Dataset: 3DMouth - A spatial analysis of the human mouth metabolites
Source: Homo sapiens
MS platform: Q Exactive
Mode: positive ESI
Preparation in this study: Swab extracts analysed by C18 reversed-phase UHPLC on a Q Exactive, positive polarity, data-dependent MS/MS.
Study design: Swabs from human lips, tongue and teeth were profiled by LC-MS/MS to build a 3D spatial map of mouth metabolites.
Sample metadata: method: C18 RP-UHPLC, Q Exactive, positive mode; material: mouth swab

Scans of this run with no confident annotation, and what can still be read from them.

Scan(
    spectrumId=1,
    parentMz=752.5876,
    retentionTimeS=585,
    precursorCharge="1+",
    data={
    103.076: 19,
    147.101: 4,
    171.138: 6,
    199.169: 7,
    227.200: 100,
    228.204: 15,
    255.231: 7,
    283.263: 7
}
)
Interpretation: [M+NH4]+ of C40H78O11; a weak lead is CCCCCCCCCCCC(=O)OCCOCCOCCOCCOCCOCCOCCOCCOC(=O)CCCCCCCCCCC or something close to it.
Candidates for C40H78O11 [M+NH4]+, with the chance of each: CCCCCCCCCCCC(=O)OCCOCCOCCOCCOCCOCCOCCOCCOC(=O)CCCCCCCCCCC: 0.50; CCCCCCCCCCCCCC(=O)OCCOCCOCCOCCOCCOCCOCCOCCOC(=O)CCCCCCCCC (in silico): 0.06; other: 0.44
Peak assignments: 283.263 = C18H35O2+; 255.231 = C16H31O2+; 227.200 = C14H27O2+; 199.169 = C12H23O2+; 171.138 = C10H19O2+; 147.101 = C7H15O3+; 103.076 = C5H11O2+

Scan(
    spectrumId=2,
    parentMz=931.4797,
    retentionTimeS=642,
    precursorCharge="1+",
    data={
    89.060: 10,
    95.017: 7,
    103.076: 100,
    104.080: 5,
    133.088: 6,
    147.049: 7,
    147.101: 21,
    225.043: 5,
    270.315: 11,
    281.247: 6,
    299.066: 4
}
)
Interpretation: Small ions: 103.076 C5H11O2+, 89.060 C4H9O2+. No formula scored well. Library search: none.

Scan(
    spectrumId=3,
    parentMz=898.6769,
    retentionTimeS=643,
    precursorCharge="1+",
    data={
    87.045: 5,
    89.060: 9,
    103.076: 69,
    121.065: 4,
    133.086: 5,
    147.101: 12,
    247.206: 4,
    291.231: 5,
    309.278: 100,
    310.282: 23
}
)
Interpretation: Small ions: 103.076 C5H11O2+, 89.060 C4H9O2+, 87.045 C4H7O2+. No formula scored well. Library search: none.
